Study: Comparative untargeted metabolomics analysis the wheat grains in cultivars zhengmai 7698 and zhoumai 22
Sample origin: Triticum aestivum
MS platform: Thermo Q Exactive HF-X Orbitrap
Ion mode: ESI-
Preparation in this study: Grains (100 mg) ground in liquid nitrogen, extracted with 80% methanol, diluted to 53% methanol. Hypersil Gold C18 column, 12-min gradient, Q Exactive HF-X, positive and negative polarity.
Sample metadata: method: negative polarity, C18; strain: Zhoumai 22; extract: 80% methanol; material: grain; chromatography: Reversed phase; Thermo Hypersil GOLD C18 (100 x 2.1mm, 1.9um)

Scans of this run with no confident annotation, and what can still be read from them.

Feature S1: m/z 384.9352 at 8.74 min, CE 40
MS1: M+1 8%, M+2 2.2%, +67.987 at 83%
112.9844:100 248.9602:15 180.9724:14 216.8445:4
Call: Probably not a sample metabolite as such: salt cluster ion, C6O6F9Na2-. Estimated probability 0.96.

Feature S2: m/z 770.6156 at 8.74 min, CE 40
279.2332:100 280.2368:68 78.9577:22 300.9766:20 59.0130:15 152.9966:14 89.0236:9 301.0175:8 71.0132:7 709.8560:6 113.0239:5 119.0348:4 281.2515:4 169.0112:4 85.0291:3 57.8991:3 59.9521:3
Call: Ion formula probably C44H84NO9-. Much of the strong signal is not assigned to this ion. The spectrum may be mixed.

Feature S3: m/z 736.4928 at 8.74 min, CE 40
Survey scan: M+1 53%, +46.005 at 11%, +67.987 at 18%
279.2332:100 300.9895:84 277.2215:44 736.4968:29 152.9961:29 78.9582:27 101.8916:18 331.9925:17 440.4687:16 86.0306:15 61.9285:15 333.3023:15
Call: Ion formula probably C41H71NO8P-. This scan alone may not settle the call.

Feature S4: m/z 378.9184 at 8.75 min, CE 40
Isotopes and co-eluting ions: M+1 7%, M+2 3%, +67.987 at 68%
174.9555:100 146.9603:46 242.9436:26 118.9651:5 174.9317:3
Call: Reads as inorganic or metal-containing ion. Estimated probability 0.80.

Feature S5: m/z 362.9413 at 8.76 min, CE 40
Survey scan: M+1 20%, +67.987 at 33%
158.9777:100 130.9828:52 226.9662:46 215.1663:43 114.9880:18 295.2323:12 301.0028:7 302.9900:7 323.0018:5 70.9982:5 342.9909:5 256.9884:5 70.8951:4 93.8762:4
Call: Reads as inorganic or metal-containing ion. Estimated probability 0.80.

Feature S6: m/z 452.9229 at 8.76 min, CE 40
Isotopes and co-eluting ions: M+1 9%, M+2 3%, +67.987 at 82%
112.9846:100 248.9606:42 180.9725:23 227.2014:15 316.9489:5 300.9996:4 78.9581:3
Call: Reads as inorganic or metal-containing ion. Estimated probability 0.80.

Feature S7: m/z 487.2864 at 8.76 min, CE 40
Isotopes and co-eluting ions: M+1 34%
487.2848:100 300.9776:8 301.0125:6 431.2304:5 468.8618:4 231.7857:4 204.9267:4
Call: Ion formula probably C22H45O9S-. What was isolated is the M+2 isotope of that ion.

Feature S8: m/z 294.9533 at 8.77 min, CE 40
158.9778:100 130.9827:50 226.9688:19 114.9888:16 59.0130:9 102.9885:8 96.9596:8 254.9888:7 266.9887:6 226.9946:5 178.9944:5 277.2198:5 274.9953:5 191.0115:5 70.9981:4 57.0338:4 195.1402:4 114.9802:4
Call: Reads as inorganic or metal-containing ion. Estimated probability 0.80. The spectrum may be mixed.

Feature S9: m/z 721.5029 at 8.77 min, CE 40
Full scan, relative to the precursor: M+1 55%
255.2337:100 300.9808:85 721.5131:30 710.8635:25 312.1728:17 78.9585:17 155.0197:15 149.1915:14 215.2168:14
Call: Ion formula probably C38H74O10P-.

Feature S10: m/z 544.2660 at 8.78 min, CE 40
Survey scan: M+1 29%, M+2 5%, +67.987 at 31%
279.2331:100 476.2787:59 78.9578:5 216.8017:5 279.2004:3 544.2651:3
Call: Composition C24H44NNaO9P-; not identified further. This ion alone may not settle the call.

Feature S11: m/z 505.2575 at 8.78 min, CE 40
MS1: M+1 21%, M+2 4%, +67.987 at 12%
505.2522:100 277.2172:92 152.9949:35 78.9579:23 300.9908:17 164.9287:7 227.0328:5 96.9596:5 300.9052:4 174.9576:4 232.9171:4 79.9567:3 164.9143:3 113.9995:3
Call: Composition C24H42O9P-; not identified further. This scan alone may not settle the call.

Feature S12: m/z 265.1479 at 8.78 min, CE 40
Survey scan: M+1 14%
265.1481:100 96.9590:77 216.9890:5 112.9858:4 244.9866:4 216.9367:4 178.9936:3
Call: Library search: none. Formula candidates: C12H25O4S- 0.23.

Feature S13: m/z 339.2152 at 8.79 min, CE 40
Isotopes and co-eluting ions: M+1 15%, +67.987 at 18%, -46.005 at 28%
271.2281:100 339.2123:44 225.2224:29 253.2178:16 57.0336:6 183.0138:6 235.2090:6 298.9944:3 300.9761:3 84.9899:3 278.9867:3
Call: Ion formula probably C17H32NaO5-. This ion alone may not settle the call.

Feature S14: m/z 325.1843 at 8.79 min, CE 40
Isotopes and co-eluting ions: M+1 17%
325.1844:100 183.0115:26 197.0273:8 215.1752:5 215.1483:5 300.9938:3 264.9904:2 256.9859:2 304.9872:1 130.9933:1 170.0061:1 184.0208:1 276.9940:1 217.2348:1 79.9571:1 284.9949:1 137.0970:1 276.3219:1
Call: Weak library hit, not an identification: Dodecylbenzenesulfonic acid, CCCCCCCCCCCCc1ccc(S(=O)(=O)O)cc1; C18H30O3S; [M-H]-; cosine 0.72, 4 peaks. Formula candidates: C18H29O3S- 0.08.

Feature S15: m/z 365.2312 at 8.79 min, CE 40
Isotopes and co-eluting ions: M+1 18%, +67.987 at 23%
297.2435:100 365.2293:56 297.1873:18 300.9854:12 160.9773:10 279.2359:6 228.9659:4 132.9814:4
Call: Composition C19H34NaO5-; not identified further. This ion alone may not settle the call.

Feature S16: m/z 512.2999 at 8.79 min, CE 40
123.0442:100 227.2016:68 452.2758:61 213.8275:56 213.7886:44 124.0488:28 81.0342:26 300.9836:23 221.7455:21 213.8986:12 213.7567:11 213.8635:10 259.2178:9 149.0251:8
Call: Likely the lipid LPC 14:0 (C22H46NO7P, [M+HCOO]-). The spectrum may be mixed.

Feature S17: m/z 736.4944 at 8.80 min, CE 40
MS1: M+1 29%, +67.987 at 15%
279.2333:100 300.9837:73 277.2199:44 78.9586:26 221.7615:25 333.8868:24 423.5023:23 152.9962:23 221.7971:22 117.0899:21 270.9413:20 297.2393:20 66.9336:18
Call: Ion formula probably C41H71NO8P-.

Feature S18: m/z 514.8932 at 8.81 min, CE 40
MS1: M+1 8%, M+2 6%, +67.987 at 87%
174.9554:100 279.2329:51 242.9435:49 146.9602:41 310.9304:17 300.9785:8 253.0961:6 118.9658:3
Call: Reads as inorganic or metal-containing ion. This scan alone may not settle the call. Estimated probability 0.78.

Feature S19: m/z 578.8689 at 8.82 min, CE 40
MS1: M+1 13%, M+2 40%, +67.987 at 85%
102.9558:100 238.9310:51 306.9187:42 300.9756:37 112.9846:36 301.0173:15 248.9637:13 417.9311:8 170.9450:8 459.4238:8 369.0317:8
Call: Reads as inorganic or metal-containing ion. Estimated probability 0.80.

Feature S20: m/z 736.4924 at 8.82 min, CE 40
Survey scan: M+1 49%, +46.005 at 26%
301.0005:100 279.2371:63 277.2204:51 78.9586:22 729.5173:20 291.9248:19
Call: Composition C41H71NO8P-; not identified further. Much of the strong signal is not assigned to this ion.

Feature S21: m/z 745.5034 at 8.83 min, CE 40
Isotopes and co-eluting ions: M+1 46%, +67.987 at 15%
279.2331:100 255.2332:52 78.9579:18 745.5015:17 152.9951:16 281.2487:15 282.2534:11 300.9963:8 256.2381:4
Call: Composition C40H74O10P-; not identified further.

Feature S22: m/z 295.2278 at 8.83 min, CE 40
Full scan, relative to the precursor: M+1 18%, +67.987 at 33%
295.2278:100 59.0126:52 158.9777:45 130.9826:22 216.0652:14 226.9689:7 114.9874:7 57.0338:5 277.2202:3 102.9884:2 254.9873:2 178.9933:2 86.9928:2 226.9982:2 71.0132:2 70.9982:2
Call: Ion formula probably C18H31O3-.

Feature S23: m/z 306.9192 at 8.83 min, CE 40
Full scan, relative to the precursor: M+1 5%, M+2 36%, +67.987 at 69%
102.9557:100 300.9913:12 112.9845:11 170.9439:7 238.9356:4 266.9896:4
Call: Reads as inorganic or metal-containing ion. Estimated probability 0.80.

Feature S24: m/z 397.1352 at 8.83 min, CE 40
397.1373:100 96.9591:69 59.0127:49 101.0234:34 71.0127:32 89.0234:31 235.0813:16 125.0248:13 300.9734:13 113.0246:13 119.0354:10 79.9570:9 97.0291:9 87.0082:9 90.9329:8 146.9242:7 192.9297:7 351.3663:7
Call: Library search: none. Formula: undetermined. The spectrum may be mixed.

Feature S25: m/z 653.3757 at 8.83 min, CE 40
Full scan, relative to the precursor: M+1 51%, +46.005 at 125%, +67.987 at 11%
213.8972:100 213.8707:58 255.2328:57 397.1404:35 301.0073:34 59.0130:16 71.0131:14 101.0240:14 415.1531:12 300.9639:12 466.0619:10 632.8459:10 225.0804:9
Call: Ion formula probably C31H57O14-. Much of the strong signal is not assigned to this ion.
